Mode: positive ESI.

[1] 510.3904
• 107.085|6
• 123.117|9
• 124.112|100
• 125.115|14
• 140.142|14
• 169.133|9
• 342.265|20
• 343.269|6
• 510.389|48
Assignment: Fragments with one fitting formula: 169.133 C9H17N2O+, 124.112 C8H14N+, 107.085 C8H11+. Candidate ion formulas, none certain: C28H52N3O5+ (56% of fragment height). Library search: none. RT 5.7 min.

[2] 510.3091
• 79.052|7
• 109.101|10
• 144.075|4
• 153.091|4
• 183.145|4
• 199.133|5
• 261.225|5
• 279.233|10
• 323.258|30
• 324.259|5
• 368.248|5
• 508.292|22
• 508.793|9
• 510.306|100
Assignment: Fragments with one fitting formula: 153.091 C9H13O2+, 109.101 C8H13+. Formula: undetermined. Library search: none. RT 5.8 min.

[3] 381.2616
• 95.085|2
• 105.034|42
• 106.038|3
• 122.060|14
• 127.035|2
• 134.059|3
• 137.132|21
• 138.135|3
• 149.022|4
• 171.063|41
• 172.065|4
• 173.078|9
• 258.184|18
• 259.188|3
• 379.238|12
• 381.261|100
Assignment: Fragments with one fitting formula: 137.132 C10H17+, 122.060 C7H8NO+, 95.085 C7H11+. Formula: undetermined. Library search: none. RT 5.9 min.

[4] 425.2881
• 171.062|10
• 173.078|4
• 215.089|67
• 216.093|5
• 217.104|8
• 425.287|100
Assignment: C22H42NaO6+; most likely C22H42O6 as [M+Na]+. No structure assigned. RT 5.9 min.
Annotated peaks: 171.062: C6H12NaO4+; 173.078: C6H14NaO4+; 215.089: C8H16NaO5+; 217.104: C8H18NaO5+; 425.287: C22H42NaO6+ (precursor)

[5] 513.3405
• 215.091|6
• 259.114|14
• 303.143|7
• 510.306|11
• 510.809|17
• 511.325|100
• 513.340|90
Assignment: Ion formula probably C26H50NaO8+. A better scan would help confirm this. RT 6.0 min.

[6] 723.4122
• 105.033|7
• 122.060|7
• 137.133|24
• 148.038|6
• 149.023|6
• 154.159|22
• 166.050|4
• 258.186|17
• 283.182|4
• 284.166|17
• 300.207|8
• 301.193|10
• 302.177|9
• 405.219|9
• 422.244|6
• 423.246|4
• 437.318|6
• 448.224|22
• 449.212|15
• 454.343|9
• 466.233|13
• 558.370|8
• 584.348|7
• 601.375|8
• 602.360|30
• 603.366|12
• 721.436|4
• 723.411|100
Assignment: C43H55N4O6+; most likely C43H54N4O6 as [M+H]+. No structure assigned. RT 6.0 min.
Annotated peaks: 105.033: C7H5O+; 122.060: C7H8NO+; 137.133: C10H17+; 148.038: C6H4N4O+•; 149.023: C8H5O3+; 154.159: C10H20N+; 166.050: C8H8NO3+; 300.207: C18H26N3O+; 302.177: C21H22N2+•; 405.219: C28H27N3+•; 422.244: C25H32N3O3+; 449.212: C31H29O3+; 454.343: C28H44N3O2+; 466.233: C26H32N3O5+; 584.348: C36H46N3O4+; 723.411: C43H55N4O6+ (precursor)

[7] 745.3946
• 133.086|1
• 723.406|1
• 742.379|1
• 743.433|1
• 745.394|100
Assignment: Ion formula probably C43H54N4NaO6+. Another ion of the same compound would help confirm this. RT 6.0 min.

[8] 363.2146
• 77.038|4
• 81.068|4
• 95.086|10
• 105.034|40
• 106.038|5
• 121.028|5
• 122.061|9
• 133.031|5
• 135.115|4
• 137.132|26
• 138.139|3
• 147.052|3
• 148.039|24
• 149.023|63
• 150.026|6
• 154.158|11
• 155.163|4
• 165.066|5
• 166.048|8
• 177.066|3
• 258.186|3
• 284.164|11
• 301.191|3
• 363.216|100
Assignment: Fragments with one fitting formula: 154.158 C10H20N+, 137.132 C10H17+, 95.086 C7H11+, 77.038 C6H5+. Formula: undetermined. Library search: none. RT 6.0 min.

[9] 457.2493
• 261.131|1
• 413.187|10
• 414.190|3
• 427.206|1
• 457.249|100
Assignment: Ion formula C29H33N2O3+; adduct and structure open. A better scan would help confirm this. RT 6.1 min.
Annotated peaks: 413.187: C26H25N2O3+; 457.249: C29H33N2O3+ (precursor)

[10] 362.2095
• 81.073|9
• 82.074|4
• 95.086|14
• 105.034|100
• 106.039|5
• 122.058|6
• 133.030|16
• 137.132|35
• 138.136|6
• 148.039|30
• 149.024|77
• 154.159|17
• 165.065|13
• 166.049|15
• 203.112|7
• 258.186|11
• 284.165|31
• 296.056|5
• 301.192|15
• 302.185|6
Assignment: Fragments with one fitting formula: 154.159 C10H20N+, 137.132 C10H17+. Formula: undetermined. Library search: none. RT 6.1 min.

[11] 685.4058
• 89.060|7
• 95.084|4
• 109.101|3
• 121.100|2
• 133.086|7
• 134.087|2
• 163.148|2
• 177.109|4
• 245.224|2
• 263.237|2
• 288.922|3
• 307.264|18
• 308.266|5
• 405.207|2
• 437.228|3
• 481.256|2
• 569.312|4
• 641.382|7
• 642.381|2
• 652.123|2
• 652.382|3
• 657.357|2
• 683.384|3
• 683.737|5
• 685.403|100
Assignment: Fragments with one fitting formula: 163.148 C12H19+, 133.086 C6H13O3+, 109.101 C8H13+, 89.060 C4H9O2+. Formula: undetermined. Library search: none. RT 6.4 min.

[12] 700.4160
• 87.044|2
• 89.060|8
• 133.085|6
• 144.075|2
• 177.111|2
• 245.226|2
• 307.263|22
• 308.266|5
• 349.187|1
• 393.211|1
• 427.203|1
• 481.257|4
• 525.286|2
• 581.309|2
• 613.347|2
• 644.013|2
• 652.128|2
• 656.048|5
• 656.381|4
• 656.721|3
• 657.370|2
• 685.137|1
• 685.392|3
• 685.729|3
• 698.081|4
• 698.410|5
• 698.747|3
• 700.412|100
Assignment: Fragments with one fitting formula: 89.060 C4H9O2+, 87.044 C4H7O2+. Formula: undetermined. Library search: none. RT 6.4 min.

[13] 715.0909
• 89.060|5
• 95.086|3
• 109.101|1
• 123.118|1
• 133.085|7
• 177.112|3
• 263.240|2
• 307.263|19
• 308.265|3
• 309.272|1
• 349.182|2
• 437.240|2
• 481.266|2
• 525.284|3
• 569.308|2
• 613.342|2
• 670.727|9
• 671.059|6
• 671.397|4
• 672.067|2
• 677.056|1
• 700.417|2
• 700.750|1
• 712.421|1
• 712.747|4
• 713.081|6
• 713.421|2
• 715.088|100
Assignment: Fragments with one fitting formula: 109.101 C8H13+, 89.060 C4H9O2+. Formula: undetermined. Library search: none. RT 6.4 min.

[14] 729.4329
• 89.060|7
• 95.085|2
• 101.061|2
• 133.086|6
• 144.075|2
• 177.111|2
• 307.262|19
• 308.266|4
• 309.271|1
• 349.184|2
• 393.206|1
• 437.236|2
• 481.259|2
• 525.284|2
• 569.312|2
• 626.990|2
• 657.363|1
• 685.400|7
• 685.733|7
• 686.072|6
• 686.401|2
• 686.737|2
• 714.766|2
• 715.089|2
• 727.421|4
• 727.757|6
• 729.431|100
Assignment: Fragments with one fitting formula: 133.086 C6H13O3+, 95.085 C7H11+, 89.060 C4H9O2+. Formula: undetermined. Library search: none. RT 6.4 min.

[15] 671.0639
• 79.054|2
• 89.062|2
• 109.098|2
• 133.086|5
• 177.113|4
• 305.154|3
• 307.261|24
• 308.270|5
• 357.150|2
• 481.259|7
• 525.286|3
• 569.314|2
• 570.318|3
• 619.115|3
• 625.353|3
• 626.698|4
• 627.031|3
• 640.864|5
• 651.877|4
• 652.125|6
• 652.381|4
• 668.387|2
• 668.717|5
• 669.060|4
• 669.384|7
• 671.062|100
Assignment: Fragments with one fitting formula: 133.086 C6H13O3+, 79.054 C6H7+. Formula: undetermined. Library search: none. RT 6.4 min.

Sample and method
Source given for the study: Marine Sediment
Mass spectrometer: impact
This injection: extract: 50% methanol; method: C18 RP-UHPLC, positive mode, Bruker maXis Impact; material: marine reef sediment
Study: SEED Sediment Samples Dec 2018
